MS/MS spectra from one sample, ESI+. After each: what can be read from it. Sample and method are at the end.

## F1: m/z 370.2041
abundant (over 33%): 227.178 [C17H23+], 175.112 [C12H15O+], 165.127 [C11H17O+], 161.131, 147.115, 126.022 [C2H8NO3S+], 121.101 [C9H13+], 119.084 [C9H11+], 109.102 [C8H13+], 81.071, 55.054 [C4H7+], 55.017 [C3H3O+]
less abundant (8 to 33%): 324.121, 207.066 [C11H11O4+], 194.161, 181.029, 149.131 [C11H17+], 149.096 [C10H13O+], 133.101 [C10H13+], 102.054 [C4H8NO2+], 100.110, 72.080 [C4H10N+]
ID: Ion formula probably C19H32NO4S+.

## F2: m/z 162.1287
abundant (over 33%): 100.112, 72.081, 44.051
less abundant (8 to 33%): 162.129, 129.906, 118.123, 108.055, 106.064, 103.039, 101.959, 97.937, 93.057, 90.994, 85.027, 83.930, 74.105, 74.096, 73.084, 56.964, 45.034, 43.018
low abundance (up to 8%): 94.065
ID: By mass alone: 74.096 C4H12N+, 44.051 C2H6N+. Formula: undetermined. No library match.

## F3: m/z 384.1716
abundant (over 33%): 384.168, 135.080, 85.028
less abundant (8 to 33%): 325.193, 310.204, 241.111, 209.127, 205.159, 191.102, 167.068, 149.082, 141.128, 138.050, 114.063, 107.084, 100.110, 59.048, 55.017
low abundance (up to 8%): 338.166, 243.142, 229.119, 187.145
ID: By mass alone: 141.128 C9H17O+, 85.028 C4H5O2+, 59.048 C3H7O+, 55.017 C3H3O+. Formula: undetermined. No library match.

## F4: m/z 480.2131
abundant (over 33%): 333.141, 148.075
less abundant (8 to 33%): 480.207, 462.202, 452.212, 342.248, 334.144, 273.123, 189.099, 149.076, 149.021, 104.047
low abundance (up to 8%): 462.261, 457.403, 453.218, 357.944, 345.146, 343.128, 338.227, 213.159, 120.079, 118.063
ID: Precursor loses H2O to 462.202. Formula candidates: C24H29F3N3O4+, score 0.16. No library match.

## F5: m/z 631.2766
abundant (over 33%): 631.271 [precursor], 613.266 [C34H37N4O7+ loss of H2O], 299.139 [C17H19N2O3+]
less abundant (8 to 33%): 622.943, 614.259, 599.251 [C33H35N4O7+ loss of CH4O], 585.224 [C33H33N2O8+ loss of CH6N2], 581.234 [C33H33N4O6+ loss of CH6O2], 516.750, 378.119 [C18H20NO8+], 327.133 [C18H19N2O4+], 317.110 [C11H17N4O7+], 300.143, 285.115, 243.105, 241.077, 192.104, 143.117 [C7H15N2O+], 129.101, 86.095 [C5H12N+]
low abundance (up to 8%): 316.255, 239.114
ID: Ion formula probably C34H39N4O8+.

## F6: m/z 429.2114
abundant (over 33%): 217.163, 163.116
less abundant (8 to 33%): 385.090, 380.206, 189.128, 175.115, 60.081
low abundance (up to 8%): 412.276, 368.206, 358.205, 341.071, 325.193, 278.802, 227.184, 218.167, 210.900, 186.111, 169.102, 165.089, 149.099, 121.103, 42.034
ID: By mass alone: 169.102 C13H13+, 60.081 C3H10N+, 42.034 C2H4N+. Formula: undetermined. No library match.

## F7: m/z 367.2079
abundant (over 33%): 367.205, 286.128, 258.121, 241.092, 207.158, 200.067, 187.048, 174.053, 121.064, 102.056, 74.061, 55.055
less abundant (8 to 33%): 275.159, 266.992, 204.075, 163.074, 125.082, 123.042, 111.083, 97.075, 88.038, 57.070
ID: By mass alone: 88.038 C3H6NO2+, 74.061 C3H8NO+, 57.070 C4H9+, 55.055 C4H7+. Formula: undetermined. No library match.

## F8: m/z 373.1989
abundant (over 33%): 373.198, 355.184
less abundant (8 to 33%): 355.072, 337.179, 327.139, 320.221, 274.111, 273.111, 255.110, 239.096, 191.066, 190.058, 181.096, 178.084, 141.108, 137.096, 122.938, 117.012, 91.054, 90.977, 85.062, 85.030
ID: Ion formula probably C20H30NaO5+.

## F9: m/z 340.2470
abundant (over 33%): 85.029 [C4H5O2+]
less abundant (8 to 33%): 340.243, 161.131, 137.132 [C10H17+], 109.100 [C8H13+], 95.086 [C7H11+], 60.082 [C3H10N+]
low abundance (up to 8%): 294.114, 281.167, 280.076, 241.029, 211.044, 201.163, 182.025, 179.144, 173.131, 147.073, 144.101 [C7H14NO2+], 123.081 [C8H11O+], 95.048 [C6H7O+], 83.084, 73.063
ID: The ion is C19H34NO4+.

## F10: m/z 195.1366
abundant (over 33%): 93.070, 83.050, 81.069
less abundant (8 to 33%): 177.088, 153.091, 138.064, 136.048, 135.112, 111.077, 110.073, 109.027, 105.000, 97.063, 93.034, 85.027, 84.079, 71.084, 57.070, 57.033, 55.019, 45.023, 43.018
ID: By mass alone: 93.070 C7H9+, 93.034 C6H5O+, 83.050 C5H7O+, 57.070 C4H9+, 57.033 C3H5O+, 43.018 C2H3O+. Formula: undetermined. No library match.

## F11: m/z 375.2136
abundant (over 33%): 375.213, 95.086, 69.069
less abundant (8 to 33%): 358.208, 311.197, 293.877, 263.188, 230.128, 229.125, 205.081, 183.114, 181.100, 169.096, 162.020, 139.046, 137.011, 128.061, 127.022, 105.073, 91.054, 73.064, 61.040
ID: Precursor loses CH2O2 + H2O to 311.197. By mass alone: 95.086 C7H11+, 91.054 C7H7+, 69.069 C5H9+. Possible markers: 91.054 (benzyl or tropylium). Formula: undetermined. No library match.

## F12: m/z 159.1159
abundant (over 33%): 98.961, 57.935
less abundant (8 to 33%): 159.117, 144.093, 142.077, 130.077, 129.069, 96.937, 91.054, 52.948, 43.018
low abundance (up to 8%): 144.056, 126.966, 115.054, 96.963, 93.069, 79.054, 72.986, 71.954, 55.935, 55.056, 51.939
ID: Ion formula probably C12H15+. Possibly formed in the source. Some main peaks are unassigned, so the spectrum may be mixed.

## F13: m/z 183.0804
abundant (over 33%): 105.034 [C7H5O+ loss of C6H6], 77.038 [C6H5+]
less abundant (8 to 33%): 97.946, 96.936, 81.069, 67.054 [C5H7+], 52.948
low abundance (up to 8%): 153.066, 153.048, 140.060, 139.951, 137.964, 105.950, 105.072, 97.968, 93.975, 79.052, 73.051, 72.938, 71.048, 55.054, 51.941
ID: Tentatively Benzophenone, O=C(c1ccccc1)c1ccccc1 (C13H10O, [M+H]+). Class: Benzene and substituted derivatives.
Structure candidates for C13H10O [M+H]+, most likely first: 0.56 Benzophenone, O=C(c1ccccc1)c1ccccc1; 0.03 2-(3-phenylpropa-1,2-dienyl)furan, C(=Cc1ccccc1)=Cc1ccco1; 0.03 Atractylodin, CC=CC#CC#CC=Cc1ccco1; 0.38 not listed

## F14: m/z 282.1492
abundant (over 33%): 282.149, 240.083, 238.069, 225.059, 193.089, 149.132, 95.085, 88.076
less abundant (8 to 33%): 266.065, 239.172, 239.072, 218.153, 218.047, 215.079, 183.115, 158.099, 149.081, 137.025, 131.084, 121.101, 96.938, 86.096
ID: By mass alone: 121.101 C9H13+, 95.085 C7H11+, 88.076 C4H10NO+, 86.096 C5H12N+. Possible markers: 86.096 (leucine or isoleucine immonium). Formula: undetermined. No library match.

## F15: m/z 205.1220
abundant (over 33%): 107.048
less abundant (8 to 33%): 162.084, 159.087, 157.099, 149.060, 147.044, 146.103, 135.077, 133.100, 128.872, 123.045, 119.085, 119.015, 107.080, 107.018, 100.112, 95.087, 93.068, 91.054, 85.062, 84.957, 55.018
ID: The ion is C13H17O2+. Some main peaks are unassigned, so the spectrum may be mixed.

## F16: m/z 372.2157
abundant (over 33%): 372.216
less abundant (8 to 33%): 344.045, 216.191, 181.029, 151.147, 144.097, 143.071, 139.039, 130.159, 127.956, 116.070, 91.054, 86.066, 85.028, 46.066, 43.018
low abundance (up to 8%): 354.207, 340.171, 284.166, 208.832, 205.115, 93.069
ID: Ion formula probably C22H30NO4+.

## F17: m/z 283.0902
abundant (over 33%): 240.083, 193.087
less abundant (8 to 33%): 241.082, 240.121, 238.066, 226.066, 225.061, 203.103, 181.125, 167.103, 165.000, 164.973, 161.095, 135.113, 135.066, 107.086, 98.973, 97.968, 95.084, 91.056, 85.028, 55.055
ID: Precursor loses HNCO to 240.083. By mass alone: 55.055 C4H7+. Formula: undetermined. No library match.

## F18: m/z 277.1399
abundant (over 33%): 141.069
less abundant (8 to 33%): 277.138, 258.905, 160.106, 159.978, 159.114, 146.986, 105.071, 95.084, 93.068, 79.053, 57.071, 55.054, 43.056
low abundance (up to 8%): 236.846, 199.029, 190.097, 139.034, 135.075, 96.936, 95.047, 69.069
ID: By mass alone: 69.069 C5H9+, 57.071 C4H9+, 55.054 C4H7+. Formula: undetermined. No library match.

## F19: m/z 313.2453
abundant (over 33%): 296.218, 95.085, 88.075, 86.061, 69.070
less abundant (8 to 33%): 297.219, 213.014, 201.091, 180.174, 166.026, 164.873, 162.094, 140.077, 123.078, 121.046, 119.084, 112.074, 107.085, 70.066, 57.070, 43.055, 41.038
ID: Precursor loses NH3 to 296.218. By mass alone: 107.085 C8H11+, 95.085 C7H11+, 88.075 C4H10NO+, 86.061 C4H8NO+, 70.066 C4H8N+, 69.070 C5H9+, 57.070 C4H9+, 43.055 C3H7+, 41.038 C3H5+. Possible markers: 70.066 (proline immonium). Formula candidates: C15H34N2NaO3+, score 0.10. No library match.

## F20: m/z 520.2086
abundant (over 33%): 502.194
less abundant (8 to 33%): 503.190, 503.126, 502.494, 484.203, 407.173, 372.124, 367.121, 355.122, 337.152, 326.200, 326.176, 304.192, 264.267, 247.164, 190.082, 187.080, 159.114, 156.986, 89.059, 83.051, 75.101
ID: By mass alone: 89.059 C4H9O2+. Formula: undetermined. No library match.

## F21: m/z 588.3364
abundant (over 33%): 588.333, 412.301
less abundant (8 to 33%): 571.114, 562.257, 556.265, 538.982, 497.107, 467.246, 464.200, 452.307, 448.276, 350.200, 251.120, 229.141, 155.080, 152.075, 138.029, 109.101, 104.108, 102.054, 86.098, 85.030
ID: Precursor loses C6H8O6 to 412.301. By mass alone: 109.101 C8H13+, 104.108 C5H14NO+, 102.054 C4H8NO2+, 86.098 C5H12N+. Possible markers: 104.108 (choline), 86.098 (leucine or isoleucine immonium). Formula: undetermined. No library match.

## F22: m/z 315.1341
abundant (over 33%): 269.127 [C16H17N2O2+ loss of CH2O2], 255.111 [C15H15N2O2+ loss of C2H4O2], 227.116, 85.029 [C4H5O2+]
less abundant (8 to 33%): 297.155, 287.138 [C16H19N2O3+ loss of CO], 270.133, 255.171, 247.128, 241.130, 225.057, 211.080, 210.090 [C14H12NO+], 167.114, 94.032, 85.100 [C6H13+]
low abundance (up to 8%): 224.107 [C15H14NO+ loss of C2H5NO3], 172.989, 161.128, 109.101 [C8H13+], 101.059 [C5H9O2+], 95.084 [C7H11+]
ID: Likely formula C17H18N2O4 ([M+H]+, ion C17H19N2O4+).

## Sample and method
Source: Homo sapiens
Instrument: 6545 Q-TOF LC/MS
Title: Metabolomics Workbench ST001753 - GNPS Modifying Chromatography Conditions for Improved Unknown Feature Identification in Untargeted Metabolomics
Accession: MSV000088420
